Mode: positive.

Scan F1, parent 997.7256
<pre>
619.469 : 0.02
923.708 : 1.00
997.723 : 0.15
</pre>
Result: Tentative composition C65H98NaO6+. Another ion of the same compound would help confirm this. RT 9.9 min.

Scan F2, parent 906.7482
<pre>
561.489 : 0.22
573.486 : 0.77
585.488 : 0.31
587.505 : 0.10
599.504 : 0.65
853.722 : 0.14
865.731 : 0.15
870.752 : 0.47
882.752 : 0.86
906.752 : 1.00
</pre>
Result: Tentative composition C58H100NO6+. Likely class: Glycerolipids. RT 10.0 min.

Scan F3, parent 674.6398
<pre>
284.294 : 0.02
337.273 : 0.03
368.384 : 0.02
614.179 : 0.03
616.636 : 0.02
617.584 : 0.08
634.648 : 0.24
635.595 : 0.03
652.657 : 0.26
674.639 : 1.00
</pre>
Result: Tentative composition C42H85NNaO3+. RT 9.1 min.

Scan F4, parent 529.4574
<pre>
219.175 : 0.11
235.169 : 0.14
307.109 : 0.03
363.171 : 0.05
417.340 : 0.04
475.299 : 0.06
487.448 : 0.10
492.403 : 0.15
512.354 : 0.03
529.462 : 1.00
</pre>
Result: Neutral losses: C2H2O to 487.448. RT 9.0 min.

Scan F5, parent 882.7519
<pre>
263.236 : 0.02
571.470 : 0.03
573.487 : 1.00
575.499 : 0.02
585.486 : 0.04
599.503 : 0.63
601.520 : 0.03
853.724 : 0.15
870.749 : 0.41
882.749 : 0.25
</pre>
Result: Fragment formulas: 853.724 C55H97O6+, 599.503 C39H67O4+, 585.486 C38H65O4+, 573.487 C37H65O4+. Tentative composition C56H100NO6+. RT 10.0 min.

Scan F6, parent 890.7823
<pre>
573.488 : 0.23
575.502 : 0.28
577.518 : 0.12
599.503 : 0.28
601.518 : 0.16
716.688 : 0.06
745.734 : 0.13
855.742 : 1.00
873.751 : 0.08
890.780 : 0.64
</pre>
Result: Tentative composition C55H104NO7+. RT 9.3 min.

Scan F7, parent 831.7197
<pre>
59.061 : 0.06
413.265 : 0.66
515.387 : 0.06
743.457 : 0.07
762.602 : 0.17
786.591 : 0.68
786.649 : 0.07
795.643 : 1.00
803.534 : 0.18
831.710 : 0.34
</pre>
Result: Tentative composition C51H95N2O6+. Another ion of the same compound would help confirm this. Much of the strong signal is not assigned to this ion. RT 9.7 min.

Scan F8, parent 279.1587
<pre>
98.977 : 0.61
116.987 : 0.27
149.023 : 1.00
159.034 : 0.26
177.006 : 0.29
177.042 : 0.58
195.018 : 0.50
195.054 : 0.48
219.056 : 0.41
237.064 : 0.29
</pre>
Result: Likely formula C16H22O4 ([M+H]+, ion C16H23O4+). Much of the strong signal is not assigned to this ion. RT 9.5 min.

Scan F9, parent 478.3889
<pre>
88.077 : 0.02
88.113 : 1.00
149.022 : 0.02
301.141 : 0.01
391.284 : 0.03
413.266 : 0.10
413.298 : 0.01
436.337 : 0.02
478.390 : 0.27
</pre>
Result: Tentative composition C29H52NO4+. This scan alone may not settle the call. RT 9.5 min.

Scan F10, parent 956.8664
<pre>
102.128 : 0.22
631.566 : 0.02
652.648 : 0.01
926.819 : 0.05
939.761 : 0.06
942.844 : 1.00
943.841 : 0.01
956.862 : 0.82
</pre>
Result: Tentative composition C61H114NO6+. This scan alone may not settle the call. RT 10.3 min.

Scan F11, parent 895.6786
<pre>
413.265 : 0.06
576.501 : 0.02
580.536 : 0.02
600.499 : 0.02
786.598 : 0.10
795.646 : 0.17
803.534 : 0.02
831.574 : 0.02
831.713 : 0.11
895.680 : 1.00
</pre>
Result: Tentative composition C57H92NaO6+. Another ion of the same compound would help confirm this. RT 9.7 min.

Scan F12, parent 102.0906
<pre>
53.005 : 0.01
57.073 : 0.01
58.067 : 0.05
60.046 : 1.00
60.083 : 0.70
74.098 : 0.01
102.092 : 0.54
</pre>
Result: Tentative composition C5H12NO+. RT 9.5 min.

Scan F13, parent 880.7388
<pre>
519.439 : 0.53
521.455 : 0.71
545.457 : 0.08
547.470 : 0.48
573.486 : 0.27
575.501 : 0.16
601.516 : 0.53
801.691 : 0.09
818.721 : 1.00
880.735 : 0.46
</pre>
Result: Composition C56H98NO6+; not identified further. Likely class: Glycerolipids. RT 9.9 min.

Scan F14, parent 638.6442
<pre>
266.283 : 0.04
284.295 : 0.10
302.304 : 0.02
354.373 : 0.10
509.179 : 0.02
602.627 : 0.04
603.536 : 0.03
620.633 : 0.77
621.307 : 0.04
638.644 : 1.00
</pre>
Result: Main product ions: 620.633 C41H82NO2+, 284.295 C18H38NO+. Likely the lipid Cer 41:0;O2 (C41H83NO3, [M+H]+). RT 8.9 min.

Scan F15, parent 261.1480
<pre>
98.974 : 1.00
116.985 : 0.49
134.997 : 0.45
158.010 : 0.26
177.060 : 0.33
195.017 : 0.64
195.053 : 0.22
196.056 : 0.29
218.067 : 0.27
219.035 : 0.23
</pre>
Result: Tentative composition C16H21O3+. Another ion of the same compound would help confirm this. Much of the strong signal is not assigned to this ion. RT 9.0 min.

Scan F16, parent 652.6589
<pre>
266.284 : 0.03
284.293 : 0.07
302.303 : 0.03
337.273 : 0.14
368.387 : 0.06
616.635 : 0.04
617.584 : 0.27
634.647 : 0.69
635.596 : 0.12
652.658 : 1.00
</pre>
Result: Tentatively the lipid Cer 42:0;O2 (C42H85NO3, [M+H]+). RT 9.1 min.

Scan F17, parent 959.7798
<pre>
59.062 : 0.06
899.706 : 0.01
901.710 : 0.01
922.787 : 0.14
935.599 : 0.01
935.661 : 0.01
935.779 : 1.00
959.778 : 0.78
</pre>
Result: Tentative composition C61H103N2O6+. Another ion of the same compound would help confirm this. RT 9.9 min.

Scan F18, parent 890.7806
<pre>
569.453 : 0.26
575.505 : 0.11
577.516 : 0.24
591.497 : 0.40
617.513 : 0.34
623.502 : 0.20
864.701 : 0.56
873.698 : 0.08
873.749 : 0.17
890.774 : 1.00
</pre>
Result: Assigned ions: 617.513 C39H69O5+, 591.497 C37H67O5+. Composition C55H104NO7+; not identified further. Likely class: Glycerolipids. RT 9.6 min.

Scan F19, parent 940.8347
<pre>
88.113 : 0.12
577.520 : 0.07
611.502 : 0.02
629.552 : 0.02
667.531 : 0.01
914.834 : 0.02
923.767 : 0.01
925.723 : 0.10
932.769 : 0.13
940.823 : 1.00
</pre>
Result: Tentative composition C60H110NO6+. RT 10.1 min.

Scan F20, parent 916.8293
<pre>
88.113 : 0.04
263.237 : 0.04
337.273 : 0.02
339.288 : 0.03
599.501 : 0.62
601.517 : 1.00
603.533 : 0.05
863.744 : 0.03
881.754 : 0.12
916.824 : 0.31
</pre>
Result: Tentative composition C58H110NO6+. RT 10.3 min.

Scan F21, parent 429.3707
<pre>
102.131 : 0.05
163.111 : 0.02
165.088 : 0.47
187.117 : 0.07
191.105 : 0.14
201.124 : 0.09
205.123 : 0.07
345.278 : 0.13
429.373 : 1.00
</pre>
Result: Composition C29H49O2+; not identified further. This scan alone may not settle the call. RT 9.8 min.

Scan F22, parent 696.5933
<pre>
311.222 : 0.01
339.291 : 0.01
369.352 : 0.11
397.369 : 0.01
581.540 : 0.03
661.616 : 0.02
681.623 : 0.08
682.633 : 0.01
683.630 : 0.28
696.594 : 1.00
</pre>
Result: Reads as inorganic or metal-containing ion. RT 9.3 min.

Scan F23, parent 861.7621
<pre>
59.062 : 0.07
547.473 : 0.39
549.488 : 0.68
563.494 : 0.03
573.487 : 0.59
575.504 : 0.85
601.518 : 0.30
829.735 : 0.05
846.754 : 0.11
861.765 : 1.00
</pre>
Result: Tentative composition C53H101N2O6+. Another ion of the same compound would help confirm this. RT 10.2 min.

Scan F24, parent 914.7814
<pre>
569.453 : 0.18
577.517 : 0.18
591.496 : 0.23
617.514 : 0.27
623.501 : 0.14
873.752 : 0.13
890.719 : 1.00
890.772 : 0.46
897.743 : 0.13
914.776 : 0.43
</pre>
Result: Tentative composition C57H104NO7+. This scan alone may not settle the call. RT 9.6 min.

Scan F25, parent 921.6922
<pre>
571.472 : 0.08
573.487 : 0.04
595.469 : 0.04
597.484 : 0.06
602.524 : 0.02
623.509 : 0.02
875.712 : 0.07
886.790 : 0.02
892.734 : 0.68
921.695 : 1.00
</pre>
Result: Composition C59H94NaO6+; not identified further. Another ion of the same compound would help confirm this. RT 9.8 min.

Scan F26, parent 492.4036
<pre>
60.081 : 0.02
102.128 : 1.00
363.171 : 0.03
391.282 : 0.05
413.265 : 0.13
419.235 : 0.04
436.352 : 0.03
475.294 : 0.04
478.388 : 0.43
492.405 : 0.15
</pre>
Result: Peaks explained: 478.388 C29H52NO4+, 391.282 C24H39O4+, 102.128 C6H16N+. Tentative composition C30H54NO4+. RT 9.5 min.

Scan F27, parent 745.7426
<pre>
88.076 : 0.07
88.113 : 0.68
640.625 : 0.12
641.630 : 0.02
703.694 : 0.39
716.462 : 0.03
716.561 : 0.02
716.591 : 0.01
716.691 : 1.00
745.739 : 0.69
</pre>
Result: Neutral losses: C3H6 to 703.694. By mass alone: 88.113 C5H14N+, 88.076 C4H10NO+. RT 9.3 min.

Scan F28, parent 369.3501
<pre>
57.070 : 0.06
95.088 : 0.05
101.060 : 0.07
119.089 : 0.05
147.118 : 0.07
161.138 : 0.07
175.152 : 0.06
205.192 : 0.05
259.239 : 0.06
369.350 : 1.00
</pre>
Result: Composition C27H45+; not identified further. This scan alone may not settle the call. RT 9.7 min.

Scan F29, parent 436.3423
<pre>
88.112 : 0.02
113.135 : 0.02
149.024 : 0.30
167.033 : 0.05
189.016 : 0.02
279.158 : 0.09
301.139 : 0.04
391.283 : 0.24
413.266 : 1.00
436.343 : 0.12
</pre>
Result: Composition C26H46NO4+; not identified further. This scan alone may not settle the call. Much of the strong signal is not assigned to this ion. RT 9.5 min.

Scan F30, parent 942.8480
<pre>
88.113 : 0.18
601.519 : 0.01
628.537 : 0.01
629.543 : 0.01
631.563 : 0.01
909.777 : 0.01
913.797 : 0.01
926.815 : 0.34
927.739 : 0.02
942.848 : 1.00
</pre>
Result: Tentative composition C60H112NO6+. RT 10.3 min.

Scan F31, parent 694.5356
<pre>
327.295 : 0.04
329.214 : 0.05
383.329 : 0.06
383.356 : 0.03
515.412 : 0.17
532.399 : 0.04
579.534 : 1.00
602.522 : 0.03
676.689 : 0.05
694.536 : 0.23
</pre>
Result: Composition C37H77NO8P+; not identified further. RT 9.6 min.

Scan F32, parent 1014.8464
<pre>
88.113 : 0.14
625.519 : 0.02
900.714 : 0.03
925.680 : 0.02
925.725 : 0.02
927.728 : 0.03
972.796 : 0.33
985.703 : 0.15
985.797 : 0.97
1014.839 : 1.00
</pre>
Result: Tentative composition C66H112NO6+. This scan alone may not settle the call. RT 10.0 min.

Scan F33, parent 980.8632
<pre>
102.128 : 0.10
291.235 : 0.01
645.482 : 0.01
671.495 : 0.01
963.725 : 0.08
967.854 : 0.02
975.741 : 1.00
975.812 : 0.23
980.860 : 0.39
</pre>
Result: Tentative composition C63H114NO6+. This scan alone may not settle the call. Much of the strong signal is not assigned to this ion. RT 10.2 min.

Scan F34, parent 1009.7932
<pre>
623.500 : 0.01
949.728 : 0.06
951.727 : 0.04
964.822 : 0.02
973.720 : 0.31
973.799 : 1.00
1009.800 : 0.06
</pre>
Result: Tentative composition C65H105N2O6+. Another ion of the same compound would help confirm this. RT 10.0 min.

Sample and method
Source: Mus musculus
Study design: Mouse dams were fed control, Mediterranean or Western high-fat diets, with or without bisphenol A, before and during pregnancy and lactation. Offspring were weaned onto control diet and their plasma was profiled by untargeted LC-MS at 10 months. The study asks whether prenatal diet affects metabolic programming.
Sample metadata: material: plasma; time: 10 months; treatment: maternal control diet plus BPA
Data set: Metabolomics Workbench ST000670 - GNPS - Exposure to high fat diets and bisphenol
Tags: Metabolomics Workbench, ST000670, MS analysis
